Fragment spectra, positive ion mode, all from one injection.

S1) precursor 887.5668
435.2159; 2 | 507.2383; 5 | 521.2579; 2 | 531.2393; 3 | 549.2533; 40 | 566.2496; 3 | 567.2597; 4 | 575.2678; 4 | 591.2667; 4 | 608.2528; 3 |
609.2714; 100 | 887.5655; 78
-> Best ion formula, uncertain: C55H75N4O6+. Estimated probability 0.50. Eluted at 665 s.
Fragment ions: 507.2383 C31H31N4O3+; 549.2533 C35H35NO5+•; 567.2597 C33H35N4O5+; 609.2714 C35H37N4O6+; 887.5655 C55H75N4O6+ (precursor)
Possible structures for C55H74N4O6 [M+H]+ (probability): Bacteriochlorophyll B, CC=C1c2cc3[nH]c4c(c3C)C(=O)C(C(=O)OC)c4c3nc(cc4[nH]c(cc(n2)C1C)c(C(C)=O)c4C)C(C)C3CCC(=O)OCC=C(C)CCCC(C)CCCC(C)CCCC(C)C (30%); something else (70%)

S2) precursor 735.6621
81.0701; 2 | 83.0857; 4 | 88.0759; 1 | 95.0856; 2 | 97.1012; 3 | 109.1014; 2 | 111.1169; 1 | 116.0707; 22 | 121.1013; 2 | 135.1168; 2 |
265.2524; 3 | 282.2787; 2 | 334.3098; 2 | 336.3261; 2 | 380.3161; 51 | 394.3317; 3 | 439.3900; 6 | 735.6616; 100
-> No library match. Ranked ion formulas (unconfirmed): C45H87N2O5+ (score 0.66, explains 95%). Assuming C45H87N2O5+: assigned ions: 439.3900 C26H51N2O3+, 394.3317 C24H44NO3+, 380.3161 C23H42NO3+, 334.3098 C22H40NO+, 265.2524 C18H33O+, 121.1013 C9H13+, 116.0707 C5H10NO2+, 97.1012 C7H13+, 95.0856 C7H11+, 83.0857 C6H11+, 81.0701 C6H9+. Eluted at 666 s.

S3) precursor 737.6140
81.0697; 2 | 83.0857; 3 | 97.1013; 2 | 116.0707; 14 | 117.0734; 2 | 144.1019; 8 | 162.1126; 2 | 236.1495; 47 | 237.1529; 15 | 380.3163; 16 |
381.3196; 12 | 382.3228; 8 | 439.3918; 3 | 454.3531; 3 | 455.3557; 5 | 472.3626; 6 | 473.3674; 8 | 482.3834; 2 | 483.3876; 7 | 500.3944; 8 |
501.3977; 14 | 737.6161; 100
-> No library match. Formula: undetermined. Low-mass fragments fit 162.1126 C7H16NO3+, 144.1019 C7H14NO2+, 116.0707 C5H10NO2+, 97.1013 C7H13+, 83.0857 C6H11+. Eluted at 667 s.

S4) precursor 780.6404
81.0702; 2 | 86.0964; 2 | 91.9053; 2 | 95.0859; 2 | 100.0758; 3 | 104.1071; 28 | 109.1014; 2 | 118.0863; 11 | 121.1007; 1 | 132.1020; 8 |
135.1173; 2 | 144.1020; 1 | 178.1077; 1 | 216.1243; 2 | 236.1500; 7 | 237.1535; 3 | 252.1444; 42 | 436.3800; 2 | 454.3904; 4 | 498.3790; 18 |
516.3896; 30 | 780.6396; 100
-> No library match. Formula: undetermined. Low-mass fragments fit 132.1020 C6H14NO2+, 118.0863 C5H12NO2+, 104.1071 C5H14NO+, 100.0758 C5H10NO+, 81.0702 C6H9+. Possible markers: 104.1071 (choline). Eluted at 669 s.

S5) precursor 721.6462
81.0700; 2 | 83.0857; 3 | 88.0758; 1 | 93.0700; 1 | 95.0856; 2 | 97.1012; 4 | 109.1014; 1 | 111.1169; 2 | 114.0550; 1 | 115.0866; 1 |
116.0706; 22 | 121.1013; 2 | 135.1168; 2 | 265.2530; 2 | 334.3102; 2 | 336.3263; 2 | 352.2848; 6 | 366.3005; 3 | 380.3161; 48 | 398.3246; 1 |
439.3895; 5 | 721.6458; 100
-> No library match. Ranked ion formulas (unconfirmed): C44H85N2O5+ (score 0.68, explains 97%). Assuming C44H85N2O5+: assigned ions: 439.3895 C26H51N2O3+, 380.3161 C23H42NO3+, 366.3005 C22H40NO3+, 352.2848 C21H38NO3+, 265.2530 C18H33O+, 121.1013 C9H13+, 116.0706 C5H10NO2+, 97.1012 C7H13+, 95.0856 C7H11+, 83.0857 C6H11+, 81.0700 C6H9+. Eluted at 670 s.

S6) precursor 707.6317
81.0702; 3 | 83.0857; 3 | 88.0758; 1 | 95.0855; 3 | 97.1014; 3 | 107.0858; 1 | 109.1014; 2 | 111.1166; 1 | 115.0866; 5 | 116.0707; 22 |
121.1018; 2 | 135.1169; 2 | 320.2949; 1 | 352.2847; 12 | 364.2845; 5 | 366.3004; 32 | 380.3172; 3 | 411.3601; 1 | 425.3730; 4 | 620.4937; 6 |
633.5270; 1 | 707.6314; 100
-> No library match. Ranked ion formulas (unconfirmed): C43H83N2O5+ (score 0.37, explains 91%). Low-mass fragments fit 135.1169 C10H15+, 121.1018 C9H13+, 116.0707 C5H10NO2+, 115.0866 C5H11N2O+, 97.1014 C7H13+, 95.0855 C7H11+, 83.0857 C6H11+, 81.0702 C6H9+. Eluted at 671 s.

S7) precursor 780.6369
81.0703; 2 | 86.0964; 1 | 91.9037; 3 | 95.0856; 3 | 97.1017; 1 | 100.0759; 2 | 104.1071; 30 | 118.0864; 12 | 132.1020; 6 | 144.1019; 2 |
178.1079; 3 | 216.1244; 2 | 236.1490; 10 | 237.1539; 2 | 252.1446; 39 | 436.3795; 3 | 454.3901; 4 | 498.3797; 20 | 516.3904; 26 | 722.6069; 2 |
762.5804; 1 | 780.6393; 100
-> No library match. Formula: undetermined. Low-mass fragments fit 132.1020 C6H14NO2+, 118.0864 C5H12NO2+, 104.1071 C5H14NO+, 100.0759 C5H10NO+, 95.0856 C7H11+, 81.0703 C6H9+. Possible markers: 104.1071 (choline). Eluted at 671 s.

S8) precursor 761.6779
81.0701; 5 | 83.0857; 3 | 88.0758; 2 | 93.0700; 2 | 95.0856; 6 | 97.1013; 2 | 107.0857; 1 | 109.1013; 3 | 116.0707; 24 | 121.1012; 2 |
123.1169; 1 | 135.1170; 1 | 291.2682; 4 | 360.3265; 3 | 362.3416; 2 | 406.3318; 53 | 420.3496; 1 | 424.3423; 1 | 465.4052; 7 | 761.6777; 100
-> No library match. Formula: undetermined. Low-mass fragments fit 116.0707 C5H10NO2+, 109.1013 C8H13+, 95.0856 C7H11+, 81.0701 C6H9+. Eluted at 671 s.

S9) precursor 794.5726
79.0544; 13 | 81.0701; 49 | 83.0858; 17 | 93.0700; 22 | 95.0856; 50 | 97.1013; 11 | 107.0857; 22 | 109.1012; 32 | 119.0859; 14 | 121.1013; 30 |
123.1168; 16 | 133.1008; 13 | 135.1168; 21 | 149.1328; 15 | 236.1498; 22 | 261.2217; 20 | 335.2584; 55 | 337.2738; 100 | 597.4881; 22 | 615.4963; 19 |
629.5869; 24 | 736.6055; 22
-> Best ion formula, uncertain: C45H81NO8P+. Estimated probability 0.86. Eluted at 672 s.
Fragment ions: 79.0544 C6H7+; 81.0701 C6H9+; 83.0858 C6H11+; 93.0700 C7H9+; 95.0856 C7H11+; 97.1013 C7H13+; 107.0857 C8H11+; 109.1012 C8H13+; 119.0859 C9H11+; 121.1013 C9H13+; 123.1168 C9H15+; 133.1008 C10H13+; 135.1168 C10H15+; 149.1328 C11H17+; 236.1498 C10H22NO5+; 261.2217 C18H29O+; 335.2584 C21H35O3+; 337.2738 C21H37O3+; 629.5869 C42H77O3+

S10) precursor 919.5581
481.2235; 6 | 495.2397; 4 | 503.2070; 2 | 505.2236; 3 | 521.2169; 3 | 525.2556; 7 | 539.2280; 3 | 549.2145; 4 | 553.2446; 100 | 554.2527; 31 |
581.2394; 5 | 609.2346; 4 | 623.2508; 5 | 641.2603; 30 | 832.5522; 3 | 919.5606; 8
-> C55H75N4O8+; most likely C55H74N4O8 as [M+H]+. No structure assigned. Class: Tetrapyrroles and derivatives. This scan alone may not settle the call. Estimated probability 0.86. Eluted at 672 s.
Fragment ions: 525.2556 C36H33N2O2+; 553.2446 C32H33N4O5+; 581.2394 C33H33N4O6+; 609.2346 C34H33N4O7+; 623.2508 C35H35N4O7+; 641.2603 C35H37N4O8+; 919.5606 C55H75N4O8+ (precursor)

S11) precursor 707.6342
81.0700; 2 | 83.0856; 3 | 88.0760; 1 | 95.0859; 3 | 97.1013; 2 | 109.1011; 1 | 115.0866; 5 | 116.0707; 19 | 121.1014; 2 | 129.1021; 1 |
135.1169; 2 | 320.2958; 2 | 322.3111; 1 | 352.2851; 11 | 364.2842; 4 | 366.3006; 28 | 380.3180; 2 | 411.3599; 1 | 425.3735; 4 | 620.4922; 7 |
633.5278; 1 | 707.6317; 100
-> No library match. Formula: undetermined. Low-mass fragments fit 135.1169 C10H15+, 121.1014 C9H13+, 116.0707 C5H10NO2+, 115.0866 C5H11N2O+, 97.1013 C7H13+, 95.0859 C7H11+, 83.0856 C6H11+, 81.0700 C6H9+. Eluted at 673 s.

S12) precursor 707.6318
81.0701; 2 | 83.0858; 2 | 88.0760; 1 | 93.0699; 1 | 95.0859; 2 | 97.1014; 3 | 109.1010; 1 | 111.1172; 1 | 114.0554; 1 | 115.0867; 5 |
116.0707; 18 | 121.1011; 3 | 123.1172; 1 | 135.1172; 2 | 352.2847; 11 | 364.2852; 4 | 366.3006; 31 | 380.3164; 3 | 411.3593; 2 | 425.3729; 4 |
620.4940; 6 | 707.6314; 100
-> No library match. Ranked ion formulas (unconfirmed): C43H83N2O5+ (score 0.26, explains 94%). Low-mass fragments fit 135.1172 C10H15+, 121.1011 C9H13+, 116.0707 C5H10NO2+, 115.0867 C5H11N2O+, 97.1014 C7H13+, 95.0859 C7H11+, 83.0858 C6H11+, 81.0701 C6H9+. Eluted at 674 s.

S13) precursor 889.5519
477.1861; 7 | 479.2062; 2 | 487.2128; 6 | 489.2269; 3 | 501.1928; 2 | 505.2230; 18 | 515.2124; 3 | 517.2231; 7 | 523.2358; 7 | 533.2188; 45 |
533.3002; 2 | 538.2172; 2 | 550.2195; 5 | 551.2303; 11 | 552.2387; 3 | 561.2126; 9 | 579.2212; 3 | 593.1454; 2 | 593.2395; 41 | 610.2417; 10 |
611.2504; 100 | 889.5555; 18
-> C54H73N4O7+; most likely C54H72N4O7 as [M+H]+. No structure assigned. Class: Tetrapyrroles and derivatives. Estimated probability 0.82. Eluted at 675 s.
Fragment ions: 477.1861 C35H25O2+; 533.2188 C32H29N4O4+; 551.2303 C32H31N4O5+; 561.2126 C33H29N4O5+; 593.2395 C34H33N4O6+; 610.2417 C34H34N4O7+•; 611.2504 C34H35N4O7+; 889.5555 C54H73N4O7+ (precursor)

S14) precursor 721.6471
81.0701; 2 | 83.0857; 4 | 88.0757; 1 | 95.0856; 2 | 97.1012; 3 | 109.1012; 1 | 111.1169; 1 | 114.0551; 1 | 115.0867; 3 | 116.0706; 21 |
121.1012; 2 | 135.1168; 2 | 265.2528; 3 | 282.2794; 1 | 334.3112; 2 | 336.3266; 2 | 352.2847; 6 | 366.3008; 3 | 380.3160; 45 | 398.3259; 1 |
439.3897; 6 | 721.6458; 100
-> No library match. Ranked ion formulas (unconfirmed): C44H85N2O5+ (score 0.39, explains 100%). Low-mass fragments fit 116.0706 C5H10NO2+, 115.0867 C5H11N2O+, 97.1012 C7H13+, 95.0856 C7H11+, 83.0857 C6H11+. Eluted at 676 s.

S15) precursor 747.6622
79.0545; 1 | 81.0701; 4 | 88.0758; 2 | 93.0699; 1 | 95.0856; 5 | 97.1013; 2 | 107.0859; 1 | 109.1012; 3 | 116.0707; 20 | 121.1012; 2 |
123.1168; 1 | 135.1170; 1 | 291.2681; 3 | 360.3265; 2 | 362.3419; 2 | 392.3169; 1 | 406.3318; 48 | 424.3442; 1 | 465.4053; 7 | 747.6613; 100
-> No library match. Ranked ion formulas (unconfirmed): C46H87N2O5+ (score 0.65, explains 100%). Assuming C46H87N2O5+: fragments: 465.4053 C28H53N2O3+, 406.3318 C25H44NO3+, 360.3265 C24H42NO+, 291.2681 C20H35O+, 116.0707 C5H10NO2+, 109.1012 C8H13+, 97.1013 C7H13+, 95.0856 C7H11+, 81.0701 C6H9+. Eluted at 676 s.

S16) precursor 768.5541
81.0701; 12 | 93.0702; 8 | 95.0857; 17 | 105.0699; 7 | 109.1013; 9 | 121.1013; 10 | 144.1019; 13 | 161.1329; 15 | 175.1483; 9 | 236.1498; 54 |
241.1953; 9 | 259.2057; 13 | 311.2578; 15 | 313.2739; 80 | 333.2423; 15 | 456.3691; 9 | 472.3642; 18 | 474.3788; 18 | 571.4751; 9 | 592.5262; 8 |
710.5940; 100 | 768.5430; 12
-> Best ion formula, uncertain: C43H79NO8P+. Class: Glycerophospholipids. Estimated probability 0.79. Eluted at 676 s.
Fragment ions: 81.0701 C6H9+; 93.0702 C7H9+; 95.0857 C7H11+; 105.0699 C8H9+; 109.1013 C8H13+; 121.1013 C9H13+; 161.1329 C12H17+; 175.1483 C13H19+; 236.1498 C10H22NO5+; 241.1953 C18H25+; 259.2057 C18H27O+; 311.2578 C19H35O3+; 313.2739 C19H37O3+; 333.2423 C21H33O3+; 456.3691 C26H50NO5+

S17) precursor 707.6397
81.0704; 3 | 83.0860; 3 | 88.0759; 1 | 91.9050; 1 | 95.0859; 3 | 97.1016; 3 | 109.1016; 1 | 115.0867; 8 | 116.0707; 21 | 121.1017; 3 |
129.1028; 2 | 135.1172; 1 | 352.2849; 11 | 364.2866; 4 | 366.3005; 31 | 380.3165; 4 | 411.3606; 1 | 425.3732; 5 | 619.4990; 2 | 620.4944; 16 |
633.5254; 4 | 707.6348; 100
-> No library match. Formula: undetermined. Low-mass fragments fit 129.1028 C6H13N2O+, 121.1017 C9H13+, 116.0707 C5H10NO2+, 115.0867 C5H11N2O+, 97.1016 C7H13+, 95.0859 C7H11+, 83.0860 C6H11+, 81.0704 C6H9+. Eluted at 677 s.

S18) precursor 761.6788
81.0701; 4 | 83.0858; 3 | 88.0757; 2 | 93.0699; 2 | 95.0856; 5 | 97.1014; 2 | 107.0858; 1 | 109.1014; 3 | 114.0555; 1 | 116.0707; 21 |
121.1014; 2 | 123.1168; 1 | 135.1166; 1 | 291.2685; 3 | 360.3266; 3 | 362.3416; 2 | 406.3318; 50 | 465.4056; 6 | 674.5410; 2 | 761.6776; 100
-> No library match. Formula: undetermined. Low-mass fragments fit 116.0707 C5H10NO2+, 109.1014 C8H13+, 95.0856 C7H11+, 83.0858 C6H11+, 81.0701 C6H9+. Eluted at 677 s.

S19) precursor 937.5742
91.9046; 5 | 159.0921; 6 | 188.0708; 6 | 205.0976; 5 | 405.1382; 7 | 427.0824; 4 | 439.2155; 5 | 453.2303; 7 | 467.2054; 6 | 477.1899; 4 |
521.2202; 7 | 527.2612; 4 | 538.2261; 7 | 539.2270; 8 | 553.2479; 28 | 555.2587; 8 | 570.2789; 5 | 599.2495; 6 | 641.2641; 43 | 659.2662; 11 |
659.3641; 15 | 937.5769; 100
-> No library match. Formula: undetermined. Low-mass fragments fit 159.0921 C10H11N2+. Eluted at 678 s.

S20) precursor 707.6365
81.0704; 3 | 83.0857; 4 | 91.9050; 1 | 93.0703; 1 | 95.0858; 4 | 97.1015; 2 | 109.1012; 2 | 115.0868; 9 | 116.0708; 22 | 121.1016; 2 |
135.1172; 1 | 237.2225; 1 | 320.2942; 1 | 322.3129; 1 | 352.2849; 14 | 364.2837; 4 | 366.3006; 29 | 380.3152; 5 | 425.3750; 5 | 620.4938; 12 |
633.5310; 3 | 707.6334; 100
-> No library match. Formula: undetermined. Low-mass fragments fit 135.1172 C10H15+, 121.1016 C9H13+, 116.0708 C5H10NO2+, 115.0868 C5H11N2O+, 109.1012 C8H13+, 97.1015 C7H13+, 95.0858 C7H11+, 83.0857 C6H11+, 81.0704 C6H9+. Eluted at 680 s.

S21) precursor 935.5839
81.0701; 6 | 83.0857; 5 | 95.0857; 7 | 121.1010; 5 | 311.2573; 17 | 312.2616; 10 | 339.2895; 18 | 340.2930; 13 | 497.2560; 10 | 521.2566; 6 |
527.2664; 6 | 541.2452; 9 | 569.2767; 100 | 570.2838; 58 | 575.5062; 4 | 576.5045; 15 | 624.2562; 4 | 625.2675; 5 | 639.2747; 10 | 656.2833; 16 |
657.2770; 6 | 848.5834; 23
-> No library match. Formula: undetermined. Low-mass fragments fit 121.1010 C9H13+, 95.0857 C7H11+, 83.0857 C6H11+, 81.0701 C6H9+. Eluted at 682 s.

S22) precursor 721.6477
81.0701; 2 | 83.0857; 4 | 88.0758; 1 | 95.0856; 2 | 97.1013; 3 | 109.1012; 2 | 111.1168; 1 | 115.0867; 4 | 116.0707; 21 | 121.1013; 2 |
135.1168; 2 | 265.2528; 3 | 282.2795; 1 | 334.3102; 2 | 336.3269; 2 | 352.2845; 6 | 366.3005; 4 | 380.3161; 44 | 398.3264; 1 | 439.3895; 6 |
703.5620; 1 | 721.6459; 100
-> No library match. Ranked ion formulas (unconfirmed): C44H85N2O5+ (score 0.17, explains 97%). Low-mass fragments fit 121.1013 C9H13+, 116.0707 C5H10NO2+, 115.0867 C5H11N2O+, 97.1013 C7H13+, 95.0856 C7H11+, 83.0857 C6H11+, 81.0701 C6H9+. Eluted at 682 s.

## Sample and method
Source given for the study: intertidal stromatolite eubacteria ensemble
Mass spectrometer: Q Exactive
Preparation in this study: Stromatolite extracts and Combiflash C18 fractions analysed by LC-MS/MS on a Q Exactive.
This injection: setting: intertidal pool; material: stromatolite; flag: 7
Project: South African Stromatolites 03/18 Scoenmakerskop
